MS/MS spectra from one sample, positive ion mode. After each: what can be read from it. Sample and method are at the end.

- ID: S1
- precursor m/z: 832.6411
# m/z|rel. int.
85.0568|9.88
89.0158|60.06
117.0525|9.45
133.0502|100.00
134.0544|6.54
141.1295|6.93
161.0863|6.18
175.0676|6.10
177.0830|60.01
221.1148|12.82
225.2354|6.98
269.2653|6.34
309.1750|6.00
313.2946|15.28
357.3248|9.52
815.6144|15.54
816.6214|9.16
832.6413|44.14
Neutral losses: NH3 to 815.6144. RT = 4.2 min

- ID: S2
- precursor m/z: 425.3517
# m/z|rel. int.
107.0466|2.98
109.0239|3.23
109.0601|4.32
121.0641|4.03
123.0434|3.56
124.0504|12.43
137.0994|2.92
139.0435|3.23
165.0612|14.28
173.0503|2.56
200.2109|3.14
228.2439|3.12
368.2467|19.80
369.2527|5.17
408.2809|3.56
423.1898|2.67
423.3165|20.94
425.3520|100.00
By mass alone: 124.0504 C5H6N3O+. RT = 4.7 min

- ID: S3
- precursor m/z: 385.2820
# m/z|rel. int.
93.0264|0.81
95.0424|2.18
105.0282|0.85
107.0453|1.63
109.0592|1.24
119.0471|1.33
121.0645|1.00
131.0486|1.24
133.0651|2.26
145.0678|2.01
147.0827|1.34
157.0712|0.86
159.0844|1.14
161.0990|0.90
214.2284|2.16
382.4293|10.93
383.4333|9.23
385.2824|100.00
By mass alone: 121.0645 C8H9O+. RT = 3.6 min

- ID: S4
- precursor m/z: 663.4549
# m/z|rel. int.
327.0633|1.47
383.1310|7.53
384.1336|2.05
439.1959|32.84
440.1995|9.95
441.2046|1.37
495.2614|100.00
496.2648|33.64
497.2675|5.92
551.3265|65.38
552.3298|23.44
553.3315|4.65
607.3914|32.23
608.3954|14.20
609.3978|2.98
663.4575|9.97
Ion formula C42H64O4P+; adduct and structure open. This scan alone may not settle the call. RT = 6.6 min

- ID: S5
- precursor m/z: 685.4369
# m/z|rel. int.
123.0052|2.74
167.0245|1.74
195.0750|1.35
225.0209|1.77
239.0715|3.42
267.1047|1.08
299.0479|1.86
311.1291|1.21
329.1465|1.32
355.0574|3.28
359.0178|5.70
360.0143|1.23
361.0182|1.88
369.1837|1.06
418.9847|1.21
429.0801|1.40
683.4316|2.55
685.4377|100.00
Ion formula C42H63NaO4P+; adduct and structure open. This ion alone may not settle the call. RT = 7.3 min

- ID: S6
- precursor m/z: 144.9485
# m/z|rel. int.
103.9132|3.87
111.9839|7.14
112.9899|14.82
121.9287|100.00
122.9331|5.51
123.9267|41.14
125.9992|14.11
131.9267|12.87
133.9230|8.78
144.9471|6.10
Reads as inorganic or metal-containing ion. RT = 5.6 min

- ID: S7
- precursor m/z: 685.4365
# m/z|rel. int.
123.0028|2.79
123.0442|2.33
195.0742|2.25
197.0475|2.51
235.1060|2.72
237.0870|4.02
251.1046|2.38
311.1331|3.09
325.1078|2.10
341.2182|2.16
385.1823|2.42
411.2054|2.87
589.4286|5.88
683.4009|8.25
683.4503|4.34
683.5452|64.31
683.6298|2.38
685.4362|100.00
Ion formula C42H63NaO4P+; adduct and structure open. This ion alone may not settle the call. RT = 6.2 min

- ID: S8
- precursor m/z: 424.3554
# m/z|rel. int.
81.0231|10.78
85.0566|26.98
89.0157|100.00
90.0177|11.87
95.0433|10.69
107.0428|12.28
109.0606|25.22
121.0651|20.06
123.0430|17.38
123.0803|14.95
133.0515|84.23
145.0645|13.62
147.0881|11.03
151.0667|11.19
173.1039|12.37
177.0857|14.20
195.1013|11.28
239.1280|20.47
By mass alone: 123.0803 C8H11O+, 121.0651 C8H9O+. RT = 3.7 min

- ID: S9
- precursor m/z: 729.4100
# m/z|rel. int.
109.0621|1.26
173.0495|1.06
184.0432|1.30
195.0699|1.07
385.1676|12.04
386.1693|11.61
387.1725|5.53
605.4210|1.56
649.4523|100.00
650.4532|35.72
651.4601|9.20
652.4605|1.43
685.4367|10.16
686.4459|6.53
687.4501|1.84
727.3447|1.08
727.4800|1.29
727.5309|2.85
Ion formula probably C32H66NaO14S+. This scan alone may not settle the call. RT = 5.5 min

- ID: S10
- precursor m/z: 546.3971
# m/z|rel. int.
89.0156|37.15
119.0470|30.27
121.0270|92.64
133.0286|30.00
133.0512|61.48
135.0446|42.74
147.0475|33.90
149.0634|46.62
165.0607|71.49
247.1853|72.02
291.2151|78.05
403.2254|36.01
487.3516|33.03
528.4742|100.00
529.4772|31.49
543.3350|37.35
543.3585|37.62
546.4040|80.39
By mass alone: 133.0512 C6H5N4+. RT = 3.6 min

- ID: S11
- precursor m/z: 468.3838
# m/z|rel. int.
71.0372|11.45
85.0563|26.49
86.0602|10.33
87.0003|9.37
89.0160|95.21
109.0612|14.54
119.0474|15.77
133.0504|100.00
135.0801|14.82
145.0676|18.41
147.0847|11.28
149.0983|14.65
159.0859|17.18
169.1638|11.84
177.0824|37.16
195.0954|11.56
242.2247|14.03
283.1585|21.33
By mass alone: 135.0801 C9H11O+. RT = 3.7 min

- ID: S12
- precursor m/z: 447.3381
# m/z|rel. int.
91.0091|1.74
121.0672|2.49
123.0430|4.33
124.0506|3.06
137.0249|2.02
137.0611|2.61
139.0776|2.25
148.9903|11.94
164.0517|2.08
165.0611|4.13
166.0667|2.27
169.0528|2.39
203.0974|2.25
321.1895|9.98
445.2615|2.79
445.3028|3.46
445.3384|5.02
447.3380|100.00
By mass alone: 124.0506 C5H6N3O+. RT = 5.0 min

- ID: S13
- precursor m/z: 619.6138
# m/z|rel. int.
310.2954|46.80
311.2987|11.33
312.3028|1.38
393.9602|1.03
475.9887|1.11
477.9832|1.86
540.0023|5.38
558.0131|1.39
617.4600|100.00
Reads as inorganic or metal-containing ion. This scan alone may not settle the call. RT = 4.2 min

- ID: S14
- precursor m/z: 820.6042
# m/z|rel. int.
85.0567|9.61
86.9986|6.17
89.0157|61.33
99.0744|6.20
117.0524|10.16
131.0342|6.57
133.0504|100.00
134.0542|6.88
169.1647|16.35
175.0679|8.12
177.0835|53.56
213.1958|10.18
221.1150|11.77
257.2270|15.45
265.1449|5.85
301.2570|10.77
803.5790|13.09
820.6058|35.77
By mass alone: 133.0504 C6H5N4+, 131.0342 C5H7O4+. RT = 3.7 min

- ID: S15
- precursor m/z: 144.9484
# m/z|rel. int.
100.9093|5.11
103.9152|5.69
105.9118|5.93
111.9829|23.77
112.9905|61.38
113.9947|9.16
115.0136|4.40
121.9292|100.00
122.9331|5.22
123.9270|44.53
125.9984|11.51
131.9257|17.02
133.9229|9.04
Reads as inorganic or metal-containing ion. RT = 4.9 min

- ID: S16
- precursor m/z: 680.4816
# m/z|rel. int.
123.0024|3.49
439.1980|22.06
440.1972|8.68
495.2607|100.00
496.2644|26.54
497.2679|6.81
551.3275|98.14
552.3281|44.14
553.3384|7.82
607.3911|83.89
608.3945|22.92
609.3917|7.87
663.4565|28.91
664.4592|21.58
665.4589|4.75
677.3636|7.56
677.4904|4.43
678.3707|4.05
Ion formula probably C42H67NO4P+. RT = 6.7 min

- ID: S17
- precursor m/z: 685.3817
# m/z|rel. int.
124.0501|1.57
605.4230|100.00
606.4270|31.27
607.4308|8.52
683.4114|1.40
Ion C30H62NaO13S+, likely [M+Na]+ of C30H62O13S; structure open. RT = 5.5 min.
Peak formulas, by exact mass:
605.4230: C30H62NaO10+ (SO3 lost)
Candidates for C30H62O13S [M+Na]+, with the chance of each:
CCCCCCCCCCCCOCCOCCOCCOCCOCCOCCOCCOCCOCCOS(=O)(=O)O 48%
something else 52%

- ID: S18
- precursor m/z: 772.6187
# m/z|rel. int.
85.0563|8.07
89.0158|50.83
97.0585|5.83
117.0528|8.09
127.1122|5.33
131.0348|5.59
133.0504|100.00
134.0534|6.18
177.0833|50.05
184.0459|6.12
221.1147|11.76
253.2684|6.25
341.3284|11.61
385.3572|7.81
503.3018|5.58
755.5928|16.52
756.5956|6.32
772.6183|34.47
By mass alone: 133.0504 C6H5N4+, 127.1122 C8H15O+. RT = 4.5 min

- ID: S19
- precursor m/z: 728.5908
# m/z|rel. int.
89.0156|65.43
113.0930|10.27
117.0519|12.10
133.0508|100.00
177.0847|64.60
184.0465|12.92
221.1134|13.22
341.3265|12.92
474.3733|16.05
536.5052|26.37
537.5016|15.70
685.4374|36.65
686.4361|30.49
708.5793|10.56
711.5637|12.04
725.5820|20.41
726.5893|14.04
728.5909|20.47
Neutral losses: NH3 to 711.5637. By mass alone: 133.0508 C6H5N4+. RT = 4.6 min

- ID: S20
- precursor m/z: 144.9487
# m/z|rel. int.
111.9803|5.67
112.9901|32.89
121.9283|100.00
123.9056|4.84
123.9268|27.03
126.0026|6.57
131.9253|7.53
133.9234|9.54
Reads as inorganic or metal-containing ion. RT = 6.3 min

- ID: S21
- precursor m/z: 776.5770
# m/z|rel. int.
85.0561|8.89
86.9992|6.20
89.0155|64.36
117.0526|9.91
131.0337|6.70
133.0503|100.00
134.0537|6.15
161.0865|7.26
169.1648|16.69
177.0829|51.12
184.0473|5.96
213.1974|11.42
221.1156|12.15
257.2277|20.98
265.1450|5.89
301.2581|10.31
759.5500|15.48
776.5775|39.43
Neutral losses: NH3 to 759.5500. By mass alone: 131.0337 C5H7O4+. RT = 3.7 min

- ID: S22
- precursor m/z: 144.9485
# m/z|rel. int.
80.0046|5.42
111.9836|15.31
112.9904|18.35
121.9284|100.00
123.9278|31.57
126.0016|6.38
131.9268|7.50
Reads as inorganic or metal-containing ion. RT = 7.1 min

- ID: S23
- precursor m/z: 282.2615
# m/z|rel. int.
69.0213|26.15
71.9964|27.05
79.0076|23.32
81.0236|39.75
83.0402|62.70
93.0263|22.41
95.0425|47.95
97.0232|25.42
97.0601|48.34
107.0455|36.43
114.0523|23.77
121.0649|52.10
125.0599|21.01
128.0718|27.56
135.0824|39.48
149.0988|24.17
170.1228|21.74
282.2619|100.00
Not annotated. RT = 3.9 min

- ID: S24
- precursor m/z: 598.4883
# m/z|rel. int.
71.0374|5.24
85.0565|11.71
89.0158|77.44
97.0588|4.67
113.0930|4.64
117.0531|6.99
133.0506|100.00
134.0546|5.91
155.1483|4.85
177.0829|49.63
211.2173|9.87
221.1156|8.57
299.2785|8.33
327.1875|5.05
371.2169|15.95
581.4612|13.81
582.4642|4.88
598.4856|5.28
Neutral losses: NH3 to 581.4612. By mass alone: 133.0506 C6H5N4+. RT = 4.1 min

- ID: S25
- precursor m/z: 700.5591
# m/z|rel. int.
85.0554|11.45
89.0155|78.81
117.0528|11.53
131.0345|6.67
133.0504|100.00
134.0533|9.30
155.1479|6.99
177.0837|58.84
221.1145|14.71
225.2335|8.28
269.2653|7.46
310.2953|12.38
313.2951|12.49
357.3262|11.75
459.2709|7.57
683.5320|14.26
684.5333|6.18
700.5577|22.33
Ion formula probably C36H78NO11+. This spectrum alone may not be enough to confirm it. RT = 4.2 min

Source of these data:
Source: Pseudo-nitzschia multistriata
Mass spectrometer: impact HD
Study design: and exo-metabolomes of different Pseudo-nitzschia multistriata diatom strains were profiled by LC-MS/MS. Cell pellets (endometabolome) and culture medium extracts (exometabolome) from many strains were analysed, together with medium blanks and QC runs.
Extract: methanol; C18 solid phase extraction
Material: culture supernatant (exometabolome)
Dataset: Pseudo-nitzschia multistriata
Repository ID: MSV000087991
